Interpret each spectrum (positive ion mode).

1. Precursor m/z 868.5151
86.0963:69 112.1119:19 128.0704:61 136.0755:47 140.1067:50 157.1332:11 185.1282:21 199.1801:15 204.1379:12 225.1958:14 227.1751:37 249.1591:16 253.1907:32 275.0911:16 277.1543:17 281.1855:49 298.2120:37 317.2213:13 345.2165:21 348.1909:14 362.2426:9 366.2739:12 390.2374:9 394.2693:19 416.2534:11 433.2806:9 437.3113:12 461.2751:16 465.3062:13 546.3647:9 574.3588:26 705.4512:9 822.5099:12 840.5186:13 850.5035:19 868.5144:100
Mass differences fit H2O to 850.5035, CO to 840.5186, CH2O2 to 822.5099. Low-mass fragments fit 157.1332 C8H17N2O+, 140.1067 C8H14NO+, 136.0755 C8H10NO+, 128.0704 C6H10NO2+, 112.1119 C7H14N+, 86.0963 C5H12N+. Retention 5.5 min.

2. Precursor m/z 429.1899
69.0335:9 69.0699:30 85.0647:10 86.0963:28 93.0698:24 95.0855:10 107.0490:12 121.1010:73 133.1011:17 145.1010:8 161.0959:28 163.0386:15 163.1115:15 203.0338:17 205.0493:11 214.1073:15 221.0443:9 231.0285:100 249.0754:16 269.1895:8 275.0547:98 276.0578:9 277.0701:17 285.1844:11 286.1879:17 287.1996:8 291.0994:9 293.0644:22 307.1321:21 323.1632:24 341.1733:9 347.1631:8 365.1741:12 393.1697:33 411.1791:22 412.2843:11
Mass differences fit H2O to 411.1791, 2 H2O to 393.1697, CH2O2 + H2O to 365.1741. Low-mass fragments fit 163.1115 C11H15O+, 145.1010 C11H13+, 133.1011 C10H13+, 121.1010 C9H13+, 107.0490 C7H7O+, 95.0855 C7H11+, 93.0698 C7H9+, 86.0963 C5H12N+, 85.0647 C5H9O+, 69.0699 C5H9+, 69.0335 C4H5O+. Retention 5.4 min.

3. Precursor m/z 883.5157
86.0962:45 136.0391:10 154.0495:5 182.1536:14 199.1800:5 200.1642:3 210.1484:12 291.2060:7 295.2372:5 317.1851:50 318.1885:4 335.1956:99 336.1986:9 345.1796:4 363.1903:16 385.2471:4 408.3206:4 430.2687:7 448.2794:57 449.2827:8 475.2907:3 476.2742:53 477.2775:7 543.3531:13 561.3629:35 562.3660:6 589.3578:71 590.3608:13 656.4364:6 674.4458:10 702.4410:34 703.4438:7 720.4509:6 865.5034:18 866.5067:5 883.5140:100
Mass differences fit H2O to 865.5034. Low-mass fragments fit 154.0495 C7H8NO3+, 86.0962 C5H12N+. Retention 5.4 min.

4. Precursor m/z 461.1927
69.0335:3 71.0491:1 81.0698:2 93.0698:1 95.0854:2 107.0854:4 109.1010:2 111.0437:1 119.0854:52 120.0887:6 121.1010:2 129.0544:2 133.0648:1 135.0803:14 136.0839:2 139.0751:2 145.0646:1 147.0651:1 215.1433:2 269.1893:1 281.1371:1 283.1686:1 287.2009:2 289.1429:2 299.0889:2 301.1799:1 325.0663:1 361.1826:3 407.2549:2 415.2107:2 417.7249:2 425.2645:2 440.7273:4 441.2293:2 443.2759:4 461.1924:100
Ion C26H30NaO6+, likely [M+Na]+ of C26H30O6; structure open. This ion alone may not settle the call. Confidence 0.85. Retention 5.5 min.
Peaks:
  461.1924: precursor
  289.1429: C17H21O4+
  135.0803: C9H11O+
  119.0854: C9H11+
  109.1010: C8H13+
  107.0854: C8H11+
  95.0854: C7H11+
  81.0698: C6H9+
  69.0335: C4H5O+

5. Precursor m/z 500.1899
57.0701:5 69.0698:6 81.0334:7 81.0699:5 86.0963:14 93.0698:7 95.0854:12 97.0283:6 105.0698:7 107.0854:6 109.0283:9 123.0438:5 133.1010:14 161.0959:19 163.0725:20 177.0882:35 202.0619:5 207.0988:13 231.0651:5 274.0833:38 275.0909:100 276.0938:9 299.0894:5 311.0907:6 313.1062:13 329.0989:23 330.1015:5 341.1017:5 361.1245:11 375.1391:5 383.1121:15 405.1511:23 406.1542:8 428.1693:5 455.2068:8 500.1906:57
Ion C26H30NO9+, likely [M+H]+ of C26H29NO9; structure open. This scan alone may not settle the call. Confidence 0.73. Retention 5.2 min.
Peaks:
  500.1906: precursor
  428.1693: C23H26NO7+
  383.1121: C21H19O7+
  341.1017: C19H17O6+
  313.1062: C18H17O5+
  311.0907: C18H15O5+
  275.0909: C15H15O5+
  274.0833: C15H14O5+•
  231.0651: C13H11O4+
  161.0959: C11H13O+
  133.1010: C10H13+
  123.0438: C7H7O2+
  109.0283: C6H5O2+
  107.0854: C8H11+
  105.0698: C8H9+
  97.0283: C5H5O2+
  95.0854: C7H11+
  93.0698: C7H9+
  86.0963: C5H12N+
  81.0699: C6H9+
  81.0334: C5H5O+
  69.0698: C5H9+
  57.0701: C4H9+

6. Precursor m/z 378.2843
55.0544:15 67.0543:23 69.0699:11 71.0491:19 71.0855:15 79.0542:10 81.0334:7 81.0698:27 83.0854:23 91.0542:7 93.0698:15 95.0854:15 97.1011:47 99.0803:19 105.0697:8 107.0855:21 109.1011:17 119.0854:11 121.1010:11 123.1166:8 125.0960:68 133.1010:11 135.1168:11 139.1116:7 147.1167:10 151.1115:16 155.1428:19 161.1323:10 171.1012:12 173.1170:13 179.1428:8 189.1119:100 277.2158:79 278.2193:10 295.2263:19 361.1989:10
Ion C19H40NO6+, likely [M+NH4]+ of C19H36O6; structure open. Confidence 0.87. Retention 5.4 min.
Peaks:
  295.2263: C18H31O3+
  277.2158: C18H29O2+
  189.1119: C9H17O4+
  179.1428: C12H19O+
  173.1170: C9H17O3+
  171.1012: C9H15O3+
  161.1323: C12H17+
  155.1428: C10H19O+
  151.1115: C10H15O+
  147.1167: C11H15+
  139.1116: C9H15O+
  135.1168: C10H15+
  133.1010: C10H13+
  125.0960: C8H13O+
  123.1166: C9H15+
  121.1010: C9H13+
  119.0854: C9H11+
  109.1011: C8H13+
  107.0855: C8H11+
  105.0697: C8H9+
  99.0803: C6H11O+
  97.1011: C7H13+
  95.0854: C7H11+
  93.0698: C7H9+
  91.0542: C7H7+
  83.0854: C6H11+
  81.0698: C6H9+
  81.0334: C5H5O+
  79.0542: C6H7+
  71.0855: C5H11+
  71.0491: C4H7O+
  69.0699: C5H9+
  67.0543: C5H7+
  55.0544: C4H7+

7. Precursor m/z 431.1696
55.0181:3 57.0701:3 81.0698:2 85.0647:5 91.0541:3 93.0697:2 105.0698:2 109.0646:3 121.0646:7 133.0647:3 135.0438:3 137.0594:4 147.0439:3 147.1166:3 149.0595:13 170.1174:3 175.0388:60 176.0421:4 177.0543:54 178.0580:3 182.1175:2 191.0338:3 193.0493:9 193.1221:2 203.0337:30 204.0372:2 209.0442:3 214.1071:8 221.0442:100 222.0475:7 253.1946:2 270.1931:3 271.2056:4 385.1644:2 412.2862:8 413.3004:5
Ion C23H27O8+, likely [M+H]+ of C23H26O8; structure open. Confidence 0.76. Retention 5.2 min.
Peaks:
  221.0442: C11H9O5+
  203.0337: C11H7O4+
  193.0493: C10H9O4+
  177.0543: C10H9O3+
  175.0388: C10H7O3+
  149.0595: C9H9O2+
  121.0646: C8H9O+
  85.0647: C5H9O+

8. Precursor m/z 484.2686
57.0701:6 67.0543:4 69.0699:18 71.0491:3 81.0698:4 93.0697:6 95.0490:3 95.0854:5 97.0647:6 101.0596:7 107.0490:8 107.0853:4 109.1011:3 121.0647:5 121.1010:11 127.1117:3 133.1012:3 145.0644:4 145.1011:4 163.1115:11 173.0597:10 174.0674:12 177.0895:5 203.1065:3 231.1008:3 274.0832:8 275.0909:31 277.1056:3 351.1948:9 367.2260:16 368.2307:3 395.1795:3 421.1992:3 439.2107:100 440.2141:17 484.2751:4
Tentative composition C28H38NO6+. This scan alone may not settle the call. Confidence 0.73. Retention 5.3 min.
Peaks:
  439.2107: C26H31O6+
  367.2260: C24H31O3+
  351.1948: C23H27O3+
  275.0909: C15H15O5+
  174.0674: C11H10O2+•
  173.0597: C11H9O2+
  163.1115: C11H15O+
  121.1010: C9H13+
  121.0647: C8H9O+
  107.0853: C8H11+
  107.0490: C7H7O+
  101.0596: C5H9O2+
  97.0647: C6H9O+
  95.0854: C7H11+
  93.0697: C7H9+
  69.0699: C5H9+
  57.0701: C4H9+

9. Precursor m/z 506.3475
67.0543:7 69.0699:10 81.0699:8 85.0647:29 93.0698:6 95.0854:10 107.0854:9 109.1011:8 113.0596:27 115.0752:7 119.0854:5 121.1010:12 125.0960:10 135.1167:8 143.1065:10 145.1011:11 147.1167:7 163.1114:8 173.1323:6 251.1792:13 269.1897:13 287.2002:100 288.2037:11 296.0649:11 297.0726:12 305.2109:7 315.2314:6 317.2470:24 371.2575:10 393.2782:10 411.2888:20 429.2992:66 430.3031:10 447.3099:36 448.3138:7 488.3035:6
Ion C29H48NO6+, likely [M+NH4]+ of C29H44O6; structure open. Confidence 0.81. Retention 5.5 min.
Peaks:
  447.3099: C27H43O5+
  429.2992: C27H41O4+
  411.2888: C27H39O3+
  393.2782: C27H37O2+
  371.2575: C24H35O3+
  317.2470: C21H33O2+
  315.2314: C21H31O2+
  305.2109: C19H29O3+
  287.2002: C19H27O2+
  269.1897: C19H25O+
  251.1792: C19H23+
  173.1323: C13H17+
  163.1114: C11H15O+
  147.1167: C11H15+
  145.1011: C11H13+
  143.1065: C8H15O2+
  135.1167: C10H15+
  125.0960: C8H13O+
  121.1010: C9H13+
  119.0854: C9H11+
  115.0752: C6H11O2+
  113.0596: C6H9O2+
  109.1011: C8H13+
  107.0854: C8H11+
  95.0854: C7H11+
  93.0698: C7H9+
  85.0647: C5H9O+
  81.0699: C6H9+
  69.0699: C5H9+
  67.0543: C5H7+
Chance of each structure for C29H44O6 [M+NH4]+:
  CC(=O)OC1CC(C)COC12OC1CC3C4CC(=O)C5CC(O)CCC5(C)C4CCC3(C)C1C2C (16%)
  other (84%)

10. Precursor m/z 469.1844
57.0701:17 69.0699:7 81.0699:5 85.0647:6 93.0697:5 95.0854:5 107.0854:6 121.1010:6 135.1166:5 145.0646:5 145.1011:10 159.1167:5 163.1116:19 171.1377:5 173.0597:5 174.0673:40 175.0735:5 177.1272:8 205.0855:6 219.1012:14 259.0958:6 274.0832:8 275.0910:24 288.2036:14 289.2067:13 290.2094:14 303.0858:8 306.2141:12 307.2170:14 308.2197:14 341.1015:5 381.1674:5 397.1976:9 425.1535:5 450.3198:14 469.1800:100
Low-mass fragments fit 171.1377 C10H19O2+, 163.1116 C11H15O+, 159.1167 C12H15+, 145.1011 C11H13+, 135.1166 C10H15+, 121.1010 C9H13+, 107.0854 C8H11+, 95.0854 C7H11+, 93.0697 C7H9+, 85.0647 C5H9O+, 81.0699 C6H9+, 69.0699 C5H9+, 57.0701 C4H9+. Retention 5.5 min.

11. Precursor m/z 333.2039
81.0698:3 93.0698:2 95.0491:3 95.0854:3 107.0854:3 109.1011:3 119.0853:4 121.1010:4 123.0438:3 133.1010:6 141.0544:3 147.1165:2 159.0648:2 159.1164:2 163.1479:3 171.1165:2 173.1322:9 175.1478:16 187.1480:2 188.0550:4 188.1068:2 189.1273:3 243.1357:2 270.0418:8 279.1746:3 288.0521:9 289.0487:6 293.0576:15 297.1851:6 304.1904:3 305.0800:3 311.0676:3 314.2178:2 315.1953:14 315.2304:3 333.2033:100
Low-mass fragments fit 173.1322 C13H17+, 171.1165 C13H15+, 163.1479 C12H19+, 159.1164 C12H15+, 159.0648 C7H11O4+, 147.1165 C11H15+, 141.0544 C7H9O3+, 133.1010 C10H13+, 123.0438 C7H7O2+, 121.1010 C9H13+, 119.0853 C9H11+, 109.1011 C8H13+, 107.0854 C8H11+, 95.0854 C7H11+, 95.0491 C6H7O+, 93.0698 C7H9+, 81.0698 C6H9+. Retention 5.3 min.

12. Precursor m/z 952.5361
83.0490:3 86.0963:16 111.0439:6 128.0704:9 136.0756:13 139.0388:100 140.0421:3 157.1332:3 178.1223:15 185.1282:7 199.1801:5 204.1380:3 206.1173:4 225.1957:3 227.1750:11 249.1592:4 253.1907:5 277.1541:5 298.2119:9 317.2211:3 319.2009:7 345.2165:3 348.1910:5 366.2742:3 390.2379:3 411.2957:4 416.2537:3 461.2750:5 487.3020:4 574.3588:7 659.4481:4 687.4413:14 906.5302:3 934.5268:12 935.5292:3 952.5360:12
Mass differences fit H2O to 934.5268. Low-mass fragments fit 139.0388 C7H7O3+, 136.0756 C8H10NO+, 128.0704 C6H10NO2+, 111.0439 C6H7O2+, 86.0963 C5H12N+. Retention 5.5 min.

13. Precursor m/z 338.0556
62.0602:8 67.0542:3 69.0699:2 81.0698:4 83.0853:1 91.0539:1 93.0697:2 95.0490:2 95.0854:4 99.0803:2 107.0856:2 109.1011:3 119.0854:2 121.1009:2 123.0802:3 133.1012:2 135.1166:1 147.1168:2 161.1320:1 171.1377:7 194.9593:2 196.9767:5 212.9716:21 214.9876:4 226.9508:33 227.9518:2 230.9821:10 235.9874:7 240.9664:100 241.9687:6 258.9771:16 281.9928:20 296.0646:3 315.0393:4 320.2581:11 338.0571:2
Reads as inorganic or metal-containing ion. Confidence 0.80. Retention 5.3 min.

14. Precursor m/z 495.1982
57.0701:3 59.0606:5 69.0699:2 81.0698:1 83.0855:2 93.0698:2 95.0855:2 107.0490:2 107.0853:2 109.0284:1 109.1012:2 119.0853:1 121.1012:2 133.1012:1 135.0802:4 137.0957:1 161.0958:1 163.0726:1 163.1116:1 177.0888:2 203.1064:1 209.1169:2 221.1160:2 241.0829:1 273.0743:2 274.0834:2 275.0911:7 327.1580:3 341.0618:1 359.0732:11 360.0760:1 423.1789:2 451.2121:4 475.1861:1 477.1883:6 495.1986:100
Ion C26H32NaO8+, likely [M+Na]+ of C26H32O8; structure open. Confidence 0.85. Retention 5.4 min.
Peaks:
  495.1986: precursor
  477.1883: C26H30NaO7+
  423.1789: C25H27O6+
  359.0732: C16H16NaO8+
  341.0618: C16H14NaO7+
  327.1580: C20H23O4+
  275.0911: C15H15O5+
  274.0834: C15H14O5+•
  241.0829: C13H14NaO3+
  221.1160: C13H17O3+
  209.1169: C12H17O3+
  203.1064: C13H15O2+
  177.0888: C9H14NaO2+
  163.1116: C11H15O+
  163.0726: C8H12NaO2+
  161.0958: C11H13O+
  137.0957: C9H13O+
  135.0802: C9H11O+
  133.1012: C10H13+
  121.1012: C9H13+
  119.0853: C9H11+
  109.1012: C8H13+
  109.0284: C6H5O2+
  107.0853: C8H11+
  107.0490: C7H7O+
  95.0855: C7H11+
  93.0698: C7H9+
  83.0855: C6H11+
  81.0698: C6H9+
  69.0699: C5H9+
  57.0701: C4H9+

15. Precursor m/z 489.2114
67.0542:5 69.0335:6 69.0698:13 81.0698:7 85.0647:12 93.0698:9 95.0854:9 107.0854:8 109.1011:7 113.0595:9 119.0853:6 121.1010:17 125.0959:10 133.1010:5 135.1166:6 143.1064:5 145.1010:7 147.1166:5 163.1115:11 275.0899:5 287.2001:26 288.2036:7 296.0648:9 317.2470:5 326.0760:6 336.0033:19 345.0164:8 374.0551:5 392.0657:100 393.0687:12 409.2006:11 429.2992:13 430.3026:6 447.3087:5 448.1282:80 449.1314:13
Low-mass fragments fit 163.1115 C11H15O+, 145.1010 C11H13+, 135.1166 C10H15+, 133.1010 C10H13+, 125.0959 C8H13O+, 121.1010 C9H13+, 119.0853 C9H11+, 113.0595 C6H9O2+, 109.1011 C8H13+, 107.0854 C8H11+, 95.0854 C7H11+, 93.0698 C7H9+, 85.0647 C5H9O+, 81.0698 C6H9+, 69.0698 C5H9+, 69.0335 C4H5O+, 67.0542 C5H7+. Retention 5.4 min.

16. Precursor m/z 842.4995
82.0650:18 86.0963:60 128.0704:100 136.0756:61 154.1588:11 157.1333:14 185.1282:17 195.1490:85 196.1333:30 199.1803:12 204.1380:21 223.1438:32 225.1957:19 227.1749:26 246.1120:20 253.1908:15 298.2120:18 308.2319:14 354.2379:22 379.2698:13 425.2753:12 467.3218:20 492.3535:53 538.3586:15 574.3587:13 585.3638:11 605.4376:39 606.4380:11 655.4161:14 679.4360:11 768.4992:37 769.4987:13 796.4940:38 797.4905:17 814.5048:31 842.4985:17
Mass differences fit CO to 814.5048, CH2O2 to 796.4940, C2H2O3 to 768.4992. Low-mass fragments fit 157.1333 C8H17N2O+, 154.1588 C10H20N+, 136.0756 C8H10NO+, 128.0704 C6H10NO2+, 86.0963 C5H12N+, 82.0650 C5H8N+. Retention 5.5 min.

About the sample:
Source: Alternaria
Instrument: Q Exactive
Study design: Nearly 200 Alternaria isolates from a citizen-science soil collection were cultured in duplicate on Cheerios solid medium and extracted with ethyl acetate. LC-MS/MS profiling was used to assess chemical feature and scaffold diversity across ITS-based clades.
Extract: ethyl acetate
Material: fungal culture extract
Method: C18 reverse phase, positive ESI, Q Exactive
Time: 3 weeks
Title: Chemical and Genetic Fungal Diversity
Repository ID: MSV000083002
